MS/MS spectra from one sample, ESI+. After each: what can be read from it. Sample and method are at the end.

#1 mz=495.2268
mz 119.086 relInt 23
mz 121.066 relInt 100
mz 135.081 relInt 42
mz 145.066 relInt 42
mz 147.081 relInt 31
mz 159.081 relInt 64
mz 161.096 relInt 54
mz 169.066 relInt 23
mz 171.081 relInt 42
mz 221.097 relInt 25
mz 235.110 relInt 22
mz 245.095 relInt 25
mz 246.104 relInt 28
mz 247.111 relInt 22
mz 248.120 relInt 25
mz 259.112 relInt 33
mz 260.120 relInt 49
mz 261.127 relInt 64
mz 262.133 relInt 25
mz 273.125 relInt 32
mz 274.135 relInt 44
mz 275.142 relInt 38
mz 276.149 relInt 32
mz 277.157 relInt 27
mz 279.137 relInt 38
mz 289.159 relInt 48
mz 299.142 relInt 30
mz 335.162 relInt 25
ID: Ion formula probably C27H37ClFO5+. Eluted at 310 s.
Candidates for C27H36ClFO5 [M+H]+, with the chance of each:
30% Clocortolone pivalate, CC1CC2C3CC(F)C4=CC(=O)C=CC4(C)C3(Cl)C(O)CC2(C)C1C(=O)COC(=O)C(C)(C)C
9% CCCCC(=O)OC1(C(=O)CCl)C(C)CC2C3CCC4=CC(=O)C=CC4(C)C3(F)C(O)CC21C
61% none of these

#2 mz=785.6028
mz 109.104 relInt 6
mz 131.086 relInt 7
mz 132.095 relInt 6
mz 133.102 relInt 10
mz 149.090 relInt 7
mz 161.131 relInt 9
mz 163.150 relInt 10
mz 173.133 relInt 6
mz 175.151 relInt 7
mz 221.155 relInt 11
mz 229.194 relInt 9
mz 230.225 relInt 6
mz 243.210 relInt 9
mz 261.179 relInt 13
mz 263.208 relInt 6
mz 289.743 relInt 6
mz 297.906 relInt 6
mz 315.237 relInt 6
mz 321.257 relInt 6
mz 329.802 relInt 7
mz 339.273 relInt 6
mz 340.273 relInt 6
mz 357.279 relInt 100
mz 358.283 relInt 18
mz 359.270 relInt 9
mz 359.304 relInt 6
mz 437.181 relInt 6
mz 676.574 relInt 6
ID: Ion formula probably C48H81O8+. This scan alone may not settle the call. Eluted at 323 s.
Peak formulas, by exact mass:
131.086 C10H11+
133.102 C10H13+
161.131 C12H17+
173.133 C13H17+
221.155 C14H21O2+
229.194 C17H25+
243.210 C18H27+
321.257 C24H33+
357.279 C24H37O2+
359.270 C27H35+
Candidates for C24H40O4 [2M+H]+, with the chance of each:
30% ChenoDeoxyCholic acid, CC(CCC(=O)O)C1CCC2C3C(O)CC4CC(O)CCC4(C)C3CCC12C
3% Hyodeoxycholic acid, CC(CCC(=O)O)C1CCC2C3CC(O)C4CC(O)CCC4(C)C3CCC12C
67% none of these

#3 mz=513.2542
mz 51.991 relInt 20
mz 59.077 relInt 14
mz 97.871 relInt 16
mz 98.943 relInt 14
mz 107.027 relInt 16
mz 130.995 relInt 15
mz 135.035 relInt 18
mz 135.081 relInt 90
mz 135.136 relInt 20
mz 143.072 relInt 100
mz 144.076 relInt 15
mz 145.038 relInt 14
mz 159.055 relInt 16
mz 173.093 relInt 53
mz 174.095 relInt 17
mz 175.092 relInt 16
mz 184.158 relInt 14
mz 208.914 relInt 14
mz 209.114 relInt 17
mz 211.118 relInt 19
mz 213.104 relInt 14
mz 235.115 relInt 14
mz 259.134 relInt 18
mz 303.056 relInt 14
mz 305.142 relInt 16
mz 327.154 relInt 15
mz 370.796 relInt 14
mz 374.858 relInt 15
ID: Ion formula probably C29H37O8+. Another ion of the same compound would help confirm this. Some main peaks are unassigned, so the spectrum may be mixed. Eluted at 345 s.

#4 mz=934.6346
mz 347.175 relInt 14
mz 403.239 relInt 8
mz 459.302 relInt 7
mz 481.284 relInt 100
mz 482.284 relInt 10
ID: Likely formula C28H43O3P ([2M+NH4]+, ion C56H90NO6P2+). Another ion of the same compound would help confirm this. Eluted at 483 s.

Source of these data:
MS platform: maXis
Study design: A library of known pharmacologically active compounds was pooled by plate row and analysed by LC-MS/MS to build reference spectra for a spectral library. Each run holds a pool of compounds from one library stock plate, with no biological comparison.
This injection: run type: standard; extract: methanol; dose: 10 µM
Data set: NIH Pharmacologically Active Library
